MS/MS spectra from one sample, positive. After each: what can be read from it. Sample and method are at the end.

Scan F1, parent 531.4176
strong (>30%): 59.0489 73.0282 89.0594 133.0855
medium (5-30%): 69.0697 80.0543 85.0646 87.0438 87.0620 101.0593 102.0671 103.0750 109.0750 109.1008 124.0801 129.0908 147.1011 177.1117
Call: Low-mass fragments fit 147.1011 C7H15O3+, 129.0908 C7H13O2+, 109.1008 C8H13+, 103.0750 C5H11O2+, 101.0593 C5H9O2+, 89.0594 C4H9O2+, 87.0438 C4H7O2+, 85.0646 C5H9O+, 73.0282 C3H5O2+, 69.0697 C5H9+, 59.0489 C3H7O+. Often a marker: 89.0594 (polyethylene glycol unit); isomers are possible. tR 21.3 min.

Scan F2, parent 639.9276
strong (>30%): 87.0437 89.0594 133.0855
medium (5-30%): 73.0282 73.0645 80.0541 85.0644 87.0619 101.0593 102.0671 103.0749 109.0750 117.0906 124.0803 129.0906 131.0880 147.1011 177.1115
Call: Low-mass fragments fit 147.1011 C7H15O3+, 129.0906 C7H13O2+, 117.0906 C6H13O2+, 103.0749 C5H11O2+, 101.0593 C5H9O2+, 89.0594 C4H9O2+, 87.0437 C4H7O2+, 85.0644 C5H9O+, 73.0645 C4H9O+, 73.0282 C3H5O2+. Often a marker: 89.0594 (polyethylene glycol unit); isomers are possible. tR 21.4 min.

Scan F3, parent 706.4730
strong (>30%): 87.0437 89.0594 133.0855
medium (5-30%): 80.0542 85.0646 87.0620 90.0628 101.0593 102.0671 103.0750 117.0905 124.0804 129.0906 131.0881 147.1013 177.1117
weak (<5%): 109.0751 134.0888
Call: Low-mass fragments fit 147.1013 C7H15O3+, 129.0906 C7H13O2+, 117.0905 C6H13O2+, 103.0750 C5H11O2+, 101.0593 C5H9O2+, 89.0594 C4H9O2+, 87.0437 C4H7O2+, 85.0646 C5H9O+. Often a marker: 89.0594 (polyethylene glycol unit); isomers are possible. Candidate ion formulas, none certain: C36H68NO12+ (score 0.08, explains 76%). tR 21.5 min.

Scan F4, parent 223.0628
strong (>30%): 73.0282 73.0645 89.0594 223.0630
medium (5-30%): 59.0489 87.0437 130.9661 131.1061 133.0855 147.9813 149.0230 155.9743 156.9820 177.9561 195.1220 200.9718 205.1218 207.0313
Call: Low-mass fragments fit 131.1061 C7H15O2+, 89.0594 C4H9O2+, 87.0437 C4H7O2+, 73.0645 C4H9O+, 73.0282 C3H5O2+, 59.0489 C3H7O+. Often a marker: 89.0594 (polyethylene glycol unit); isomers are possible. tR 21.4 min.

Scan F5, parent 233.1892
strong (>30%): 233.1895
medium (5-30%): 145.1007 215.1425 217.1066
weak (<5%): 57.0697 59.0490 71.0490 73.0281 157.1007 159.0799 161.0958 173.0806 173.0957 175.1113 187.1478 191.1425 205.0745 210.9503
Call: Ion formula probably C16H25O+. This scan alone may not settle the call. tR 21.5 min.
Fragment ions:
- 57.0697 = C4H9+ (loss of C12H16O)
- 59.0490 = C3H7O+ (loss of C13H18)
- 71.0490 = C4H7O+ (loss of C12H18)
- 145.1007 = C11H13+ (loss of C5H12O)
- 161.0958 = C11H13O+ (loss of C5H12)
- 175.1113 = C12H15O+ (loss of C4H10)
- 187.1478 = C14H19+ (loss of C2H6O)
- 191.1425 = C13H19O+ (loss of C3H6)
- 233.1895 = C16H25O+ (precursor)

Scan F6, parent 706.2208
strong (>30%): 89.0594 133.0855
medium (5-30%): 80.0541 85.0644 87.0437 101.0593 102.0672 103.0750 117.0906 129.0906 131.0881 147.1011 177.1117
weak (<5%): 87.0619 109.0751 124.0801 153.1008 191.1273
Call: Low-mass fragments fit 147.1011 C7H15O3+, 129.0906 C7H13O2+, 117.0906 C6H13O2+, 103.0750 C5H11O2+, 101.0593 C5H9O2+, 89.0594 C4H9O2+, 87.0437 C4H7O2+, 85.0644 C5H9O+. Often a marker: 89.0594 (polyethylene glycol unit); isomers are possible. tR 21.5 min.

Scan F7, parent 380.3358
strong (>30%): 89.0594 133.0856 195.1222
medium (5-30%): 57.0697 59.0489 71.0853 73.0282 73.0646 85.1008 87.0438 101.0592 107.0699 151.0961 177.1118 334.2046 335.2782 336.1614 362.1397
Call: Likely 3,6,9,12-Tetraoxatetracosan-1-ol, CCCCCCCCCCCCOCCOCCOCCOCCO or a close isomer (C20H42O5, [M+NH4]+). tR 21.4 min.
Structure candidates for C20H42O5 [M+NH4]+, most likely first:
- 3,6,9,12-Tetraoxatetracosan-1-ol, CCCCCCCCCCCCOCCOCCOCCOCCO 77%
- 2-[2-[2-[2-(5-methylundecoxy)ethoxy]ethoxy]ethoxy]ethanol, CCCCCCC(C)CCCCOCCOCCOCCOCCO 5%
- other 18%
Fragment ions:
- 57.0697 = C4H9+
- 59.0489 = C3H7O+
- 71.0853 = C5H11+
- 73.0282 = C3H5O2+
- 73.0646 = C4H9O+
- 85.1008 = C6H13+
- 87.0438 = C4H7O2+
- 101.0592 = C5H9O2+
- 107.0699 = C4H11O3+
- 151.0961 = C6H15O4+
- 195.1222 = C8H19O5+ (loss of C12H27N)
- 335.2782 = C18H39O5+ (loss of C2H7N)

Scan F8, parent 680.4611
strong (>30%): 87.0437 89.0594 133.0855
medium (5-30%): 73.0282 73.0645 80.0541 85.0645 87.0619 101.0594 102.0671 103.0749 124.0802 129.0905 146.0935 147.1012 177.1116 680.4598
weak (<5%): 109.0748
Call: Low-mass fragments fit 147.1012 C7H15O3+, 129.0905 C7H13O2+, 103.0749 C5H11O2+, 101.0594 C5H9O2+, 89.0594 C4H9O2+, 87.0437 C4H7O2+, 85.0645 C5H9O+, 73.0645 C4H9O+, 73.0282 C3H5O2+. Often a marker: 89.0594 (polyethylene glycol unit); isomers are possible. tR 21.3 min.

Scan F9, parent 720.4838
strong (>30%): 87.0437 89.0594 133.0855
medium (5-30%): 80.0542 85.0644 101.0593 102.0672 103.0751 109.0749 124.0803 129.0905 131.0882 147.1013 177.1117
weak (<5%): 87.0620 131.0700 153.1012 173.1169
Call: Low-mass fragments fit 147.1013 C7H15O3+, 129.0905 C7H13O2+, 103.0751 C5H11O2+, 101.0593 C5H9O2+, 89.0594 C4H9O2+, 87.0437 C4H7O2+, 85.0644 C5H9O+. Often a marker: 89.0594 (polyethylene glycol unit); isomers are possible. tR 21.4 min.

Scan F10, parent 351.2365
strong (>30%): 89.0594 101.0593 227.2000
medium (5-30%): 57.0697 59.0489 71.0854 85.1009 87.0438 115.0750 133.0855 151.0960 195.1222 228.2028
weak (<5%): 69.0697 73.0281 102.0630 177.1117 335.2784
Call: C17H35O7+; most likely C17H34O7 as [M+H]+. No structure assigned. tR 21.3 min.
Fragment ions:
- 57.0697 = C4H9+
- 59.0489 = C3H7O+
- 71.0854 = C5H11+
- 73.0281 = C3H5O2+
- 85.1009 = C6H13+
- 87.0438 = C4H7O2+
- 89.0594 = C4H9O2+
- 101.0593 = C5H9O2+
- 115.0750 = C6H11O2+
- 151.0960 = C6H15O4+
- 195.1222 = C8H19O5+ (loss of C9H16O2)
- 227.2000 = C14H27O2+ (loss of C3H8O5)

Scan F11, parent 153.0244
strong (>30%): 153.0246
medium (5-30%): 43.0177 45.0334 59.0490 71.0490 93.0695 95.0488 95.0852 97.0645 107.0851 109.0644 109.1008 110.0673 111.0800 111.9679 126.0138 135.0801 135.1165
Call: Losses from the precursor: HCN to 126.0138. tR 21.4 min.

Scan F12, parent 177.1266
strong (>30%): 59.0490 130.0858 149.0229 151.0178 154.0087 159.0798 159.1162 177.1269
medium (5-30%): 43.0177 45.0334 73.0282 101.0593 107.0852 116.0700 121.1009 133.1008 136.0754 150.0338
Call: C12H17O+; most likely C12H16O as [M+H]+. No structure assigned. tR 21.5 min.

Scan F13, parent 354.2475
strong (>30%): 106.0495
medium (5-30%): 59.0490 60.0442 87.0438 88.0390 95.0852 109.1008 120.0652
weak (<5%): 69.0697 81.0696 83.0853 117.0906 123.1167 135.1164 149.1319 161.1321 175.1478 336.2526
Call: Ion formula probably C16H36NO7+. tR 21.5 min.
Fragment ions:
- 59.0490 = C3H7O+
- 81.0696 = C6H9+
- 87.0438 = C4H7O2+
- 95.0852 = C7H11+
- 109.1008 = C8H13+
- 117.0906 = C6H13O2+
- 161.1321 = C12H17+ (loss of C4H19NO7)

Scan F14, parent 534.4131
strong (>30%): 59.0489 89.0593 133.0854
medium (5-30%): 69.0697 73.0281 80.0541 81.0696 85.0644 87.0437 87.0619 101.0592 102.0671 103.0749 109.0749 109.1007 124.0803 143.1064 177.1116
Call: Ion formula probably C32H56NO5+. tR 21.4 min.
Fragment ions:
- 59.0489 = C3H7O+
- 69.0697 = C5H9+
- 73.0281 = C3H5O2+
- 81.0696 = C6H9+
- 85.0644 = C5H9O+
- 87.0437 = C4H7O2+
- 101.0592 = C5H9O2+
- 103.0749 = C5H11O2+
- 109.1007 = C8H13+
- 143.1064 = C8H15O2+

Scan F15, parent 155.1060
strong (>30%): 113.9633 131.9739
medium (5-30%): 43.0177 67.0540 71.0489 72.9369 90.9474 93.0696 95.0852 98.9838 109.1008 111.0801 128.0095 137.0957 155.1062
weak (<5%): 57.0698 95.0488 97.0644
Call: C9H15O2+; most likely C9H14O2 as [M+H]+. No structure assigned. Much of the strong signal is not assigned to this ion. tR 21.3 min.

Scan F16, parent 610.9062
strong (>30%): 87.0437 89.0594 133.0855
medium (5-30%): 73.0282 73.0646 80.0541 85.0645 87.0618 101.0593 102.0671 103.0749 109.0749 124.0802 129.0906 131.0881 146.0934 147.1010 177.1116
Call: Low-mass fragments fit 147.1010 C7H15O3+, 129.0906 C7H13O2+, 103.0749 C5H11O2+, 101.0593 C5H9O2+, 89.0594 C4H9O2+, 87.0437 C4H7O2+, 85.0645 C5H9O+, 73.0646 C4H9O+, 73.0282 C3H5O2+. Often a marker: 89.0594 (polyethylene glycol unit); isomers are possible. tR 21.4 min.

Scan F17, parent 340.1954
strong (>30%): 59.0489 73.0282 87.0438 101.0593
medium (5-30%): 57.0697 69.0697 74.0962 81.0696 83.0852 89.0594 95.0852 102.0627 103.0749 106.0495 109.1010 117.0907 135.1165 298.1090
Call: C14H30NO8+; most likely C14H26O8 as [M+NH4]+. No structure assigned. tR 21.4 min.
Fragment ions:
- 57.0697 = C4H9+
- 59.0489 = C3H7O+
- 69.0697 = C5H9+
- 73.0282 = C3H5O2+
- 81.0696 = C6H9+
- 83.0852 = C6H11+
- 87.0438 = C4H7O2+
- 89.0594 = C4H9O2+
- 95.0852 = C7H11+
- 101.0593 = C5H9O2+
- 103.0749 = C5H11O2+
- 109.1010 = C8H13+
- 117.0907 = C6H13O2+
- 135.1165 = C10H15+

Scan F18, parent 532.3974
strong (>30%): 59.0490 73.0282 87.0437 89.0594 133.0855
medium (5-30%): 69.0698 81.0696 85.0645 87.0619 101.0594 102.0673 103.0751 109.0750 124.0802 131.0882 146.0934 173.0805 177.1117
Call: Low-mass fragments fit 173.0805 C8H13O4+, 103.0751 C5H11O2+, 101.0594 C5H9O2+, 89.0594 C4H9O2+, 87.0437 C4H7O2+, 85.0645 C5H9O+, 81.0696 C6H9+, 73.0282 C3H5O2+, 69.0698 C5H9+, 59.0490 C3H7O+. Often a marker: 89.0594 (polyethylene glycol unit); isomers are possible. tR 21.4 min.

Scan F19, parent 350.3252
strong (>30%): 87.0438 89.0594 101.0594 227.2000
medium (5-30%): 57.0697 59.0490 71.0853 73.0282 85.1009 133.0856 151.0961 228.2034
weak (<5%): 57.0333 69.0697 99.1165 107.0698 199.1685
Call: C19H44NO4+; most likely C19H40O4 as [M+NH4]+. No structure assigned. Likely class: Organooxygen compounds. tR 21.4 min.
Structure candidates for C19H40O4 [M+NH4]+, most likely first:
- 2-[2-(2-tridecoxyethoxy)ethoxy]ethanol, CCCCCCCCCCCCCOCCOCCOCCO 45%
- 2-[2-[2-(11-methyldodecoxy)ethoxy]ethoxy]ethanol, CC(C)CCCCCCCCCCOCCOCCOCCO 5%
- other 50%
Fragment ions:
- 57.0697 = C4H9+
- 59.0490 = C3H7O+
- 71.0853 = C5H11+
- 73.0282 = C3H5O2+
- 85.1009 = C6H13+
- 87.0438 = C4H7O2+
- 101.0594 = C5H9O2+
- 151.0961 = C6H15O4+ (loss of C13H29N)

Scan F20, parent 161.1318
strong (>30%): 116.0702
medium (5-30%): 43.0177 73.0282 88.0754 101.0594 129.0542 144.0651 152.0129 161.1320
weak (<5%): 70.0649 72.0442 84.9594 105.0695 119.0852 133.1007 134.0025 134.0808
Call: Composition C12H17+; not identified further. Another ion of the same compound would help confirm this. Much of the strong signal is not assigned to this ion. tR 21.3 min.

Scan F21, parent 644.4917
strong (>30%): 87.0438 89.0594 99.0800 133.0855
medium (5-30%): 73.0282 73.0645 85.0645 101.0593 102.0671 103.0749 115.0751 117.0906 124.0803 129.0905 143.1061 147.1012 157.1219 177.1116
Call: Ion formula probably C32H70NO11+. tR 21.4 min.
Fragment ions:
- 73.0282 = C3H5O2+
- 73.0645 = C4H9O+
- 85.0645 = C5H9O+
- 87.0438 = C4H7O2+
- 89.0594 = C4H9O2+
- 99.0800 = C6H11O+
- 101.0593 = C5H9O2+
- 103.0749 = C5H11O2+
- 115.0751 = C6H11O2+
- 117.0906 = C6H13O2+
- 129.0905 = C7H13O2+
- 143.1061 = C8H15O2+
- 147.1012 = C7H15O3+
- 157.1219 = C9H17O2+
- 177.1116 = C8H17O4+

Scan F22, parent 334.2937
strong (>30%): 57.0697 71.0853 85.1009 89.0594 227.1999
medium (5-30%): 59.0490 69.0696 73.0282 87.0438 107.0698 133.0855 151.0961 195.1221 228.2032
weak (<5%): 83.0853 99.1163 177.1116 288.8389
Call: Ion formula probably C18H40NO4+. tR 21.5 min.
Structure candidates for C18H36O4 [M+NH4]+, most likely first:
- 2-[2-(2-dodec-1-enoxyethoxy)ethoxy]ethanol, CCCCCCCCCCC=COCCOCCOCCO 25%
- other 75%
Fragment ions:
- 57.0697 = C4H9+
- 59.0490 = C3H7O+
- 69.0696 = C5H9+
- 71.0853 = C5H11+
- 73.0282 = C3H5O2+
- 83.0853 = C6H11+
- 85.1009 = C6H13+
- 87.0438 = C4H7O2+
- 107.0698 = C4H11O3+
- 151.0961 = C6H15O4+ (loss of C12H25N)

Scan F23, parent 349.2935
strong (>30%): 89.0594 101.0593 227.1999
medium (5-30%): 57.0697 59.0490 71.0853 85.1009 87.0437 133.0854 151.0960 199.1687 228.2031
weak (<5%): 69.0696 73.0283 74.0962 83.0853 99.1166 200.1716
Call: Tentatively 2-[2-[2-(2-undecoxyethoxy)ethoxy]ethoxy]ethanol, CCCCCCCCCCCOCCOCCOCCOCCO or a related isomer (C19H40O5, [M+H]+). tR 21.3 min.
Structure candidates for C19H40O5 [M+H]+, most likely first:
- 2-[2-[2-(2-undecoxyethoxy)ethoxy]ethoxy]ethanol, CCCCCCCCCCCOCCOCCOCCOCCO 40%
- 2-[2-[2-[2-(3-methyldecoxy)ethoxy]ethoxy]ethoxy]ethanol, CCCCCCCC(C)CCOCCOCCOCCOCCO 4%
- 2-[2-[2-[2-(2-methyldecoxy)ethoxy]ethoxy]ethoxy]ethanol, CCCCCCCCC(C)COCCOCCOCCOCCO 4%
- other 52%
Fragment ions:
- 57.0697 = C4H9+
- 59.0490 = C3H7O+
- 71.0853 = C5H11+
- 73.0283 = C3H5O2+
- 85.1009 = C6H13+
- 87.0437 = C4H7O2+
- 99.1166 = C7H15+
- 101.0593 = C5H9O2+
- 151.0960 = C6H15O4+ (loss of C13H26O)

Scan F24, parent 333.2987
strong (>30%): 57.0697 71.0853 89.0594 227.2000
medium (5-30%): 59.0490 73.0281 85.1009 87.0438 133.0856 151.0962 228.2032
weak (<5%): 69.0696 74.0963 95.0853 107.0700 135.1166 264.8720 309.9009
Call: Composition C19H41O4+; not identified further. tR 21.5 min.
Fragment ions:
- 57.0697 = C4H9+
- 59.0490 = C3H7O+
- 69.0696 = C5H9+
- 71.0853 = C5H11+
- 73.0281 = C3H5O2+
- 85.1009 = C6H13+
- 87.0438 = C4H7O2+
- 107.0700 = C4H11O3+
- 151.0962 = C6H15O4+ (loss of C13H26)

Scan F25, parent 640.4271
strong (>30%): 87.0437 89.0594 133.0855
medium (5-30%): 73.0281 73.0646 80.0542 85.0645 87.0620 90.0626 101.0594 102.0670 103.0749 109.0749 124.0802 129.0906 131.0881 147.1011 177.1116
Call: Low-mass fragments fit 147.1011 C7H15O3+, 129.0906 C7H13O2+, 103.0749 C5H11O2+, 101.0594 C5H9O2+, 89.0594 C4H9O2+, 87.0437 C4H7O2+, 85.0645 C5H9O+, 73.0646 C4H9O+, 73.0281 C3H5O2+. Often a marker: 89.0594 (polyethylene glycol unit); isomers are possible. tR 21.3 min.

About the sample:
Species: Archangium primigenium
Instrument: Orbitrap Fusion
Sample metadata: method: Orbitrap Fusion
Data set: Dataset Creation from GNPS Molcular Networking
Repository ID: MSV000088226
